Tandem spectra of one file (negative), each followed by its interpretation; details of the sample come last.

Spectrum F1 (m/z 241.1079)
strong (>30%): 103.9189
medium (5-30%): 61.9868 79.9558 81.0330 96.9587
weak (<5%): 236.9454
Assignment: Reads as inorganic or metal-containing ion. RT = 190 s Energy setting: 60.

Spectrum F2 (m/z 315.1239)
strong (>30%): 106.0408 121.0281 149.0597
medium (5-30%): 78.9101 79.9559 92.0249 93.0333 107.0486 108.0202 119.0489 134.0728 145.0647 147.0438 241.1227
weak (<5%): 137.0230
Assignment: Tentative composition C18H19O5-. RT = 207 s Energy setting: 60.

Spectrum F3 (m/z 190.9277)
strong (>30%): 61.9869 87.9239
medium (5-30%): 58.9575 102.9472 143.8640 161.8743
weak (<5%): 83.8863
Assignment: Reads as inorganic or metal-containing ion. RT = 237 s Energy setting: 60.

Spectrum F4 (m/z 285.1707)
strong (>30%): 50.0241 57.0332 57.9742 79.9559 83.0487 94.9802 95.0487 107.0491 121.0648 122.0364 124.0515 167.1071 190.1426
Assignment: Tentative composition C15H25O5-. RT = 203 s Energy setting: 60.

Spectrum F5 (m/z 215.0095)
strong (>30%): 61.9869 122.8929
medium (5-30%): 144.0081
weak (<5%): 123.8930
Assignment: Reads as inorganic or metal-containing ion. RT = 144 s Energy setting: 60.

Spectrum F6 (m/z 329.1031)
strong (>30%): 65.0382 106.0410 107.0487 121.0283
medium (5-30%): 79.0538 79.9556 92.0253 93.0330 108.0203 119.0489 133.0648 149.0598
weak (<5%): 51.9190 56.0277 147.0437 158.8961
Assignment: Tentative composition C18H17O6-. RT = 217 s Energy setting: 60.

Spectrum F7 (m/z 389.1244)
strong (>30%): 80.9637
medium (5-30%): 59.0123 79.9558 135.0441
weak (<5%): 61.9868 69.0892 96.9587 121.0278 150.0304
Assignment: Tentative composition C20H21O8-. Another ion of the same compound would help confirm this. Some main peaks are unassigned, so the spectrum may be mixed. The spectrum may be mixed. RT = 226 s Energy setting: 60.

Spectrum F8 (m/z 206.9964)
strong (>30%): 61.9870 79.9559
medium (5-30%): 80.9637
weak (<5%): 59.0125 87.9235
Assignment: Tentative composition C6H7O6S-. RT = 161 s Energy setting: 60.

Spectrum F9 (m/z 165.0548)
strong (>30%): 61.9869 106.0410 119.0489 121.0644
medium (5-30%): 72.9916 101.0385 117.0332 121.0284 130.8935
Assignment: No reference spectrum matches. Formula: undetermined. Losses from the precursor: CO2 to 121.0644, CH2O2 to 119.0489, CH2O2 + H2O to 101.0385. RT = 222 s Energy setting: 60.

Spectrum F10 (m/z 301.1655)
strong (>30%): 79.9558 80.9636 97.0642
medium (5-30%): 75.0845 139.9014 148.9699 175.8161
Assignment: Ion formula C15H25O6-; adduct and structure open. This scan alone may not settle the call. Some main peaks are unassigned, so the spectrum may be mixed. RT = 215 s Energy setting: 60.

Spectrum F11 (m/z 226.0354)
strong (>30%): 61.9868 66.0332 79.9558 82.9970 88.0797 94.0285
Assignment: Reads as inorganic or metal-containing ion. This scan alone may not settle the call. RT = 167 s Energy setting: 60.

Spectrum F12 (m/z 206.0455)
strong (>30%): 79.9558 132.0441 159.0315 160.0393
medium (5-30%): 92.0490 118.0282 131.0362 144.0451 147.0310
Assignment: Tentative composition C10H8NO4-. RT = 180 s Energy setting: 60.

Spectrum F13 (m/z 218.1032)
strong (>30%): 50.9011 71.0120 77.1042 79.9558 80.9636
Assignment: Tentative composition C9H16NO5-. This scan alone may not settle the call. Some main peaks are unassigned, so the spectrum may be mixed. RT = 157 s Energy setting: 60.

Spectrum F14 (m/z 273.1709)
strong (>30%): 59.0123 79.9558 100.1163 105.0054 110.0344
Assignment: Tentative composition C14H25O5-. Some main peaks are unassigned, so the spectrum may be mixed. RT = 224 s Energy setting: 60.

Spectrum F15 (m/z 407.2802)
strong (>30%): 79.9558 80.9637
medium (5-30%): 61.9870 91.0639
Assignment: Tentative composition C24H39O5-. This scan alone may not settle the call. Some main peaks are unassigned, so the spectrum may be mixed. RT = 233 s Energy setting: 60.

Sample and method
Instrument: Thermo Q Exactive Orbitrap
Run type: pooled QC
Run details: material: Feces; chromatography: Reversed phase; ACQUITY UPLC HSS T3 (100 x 2.1mm, 1.8um); duration: 2 weeks
Data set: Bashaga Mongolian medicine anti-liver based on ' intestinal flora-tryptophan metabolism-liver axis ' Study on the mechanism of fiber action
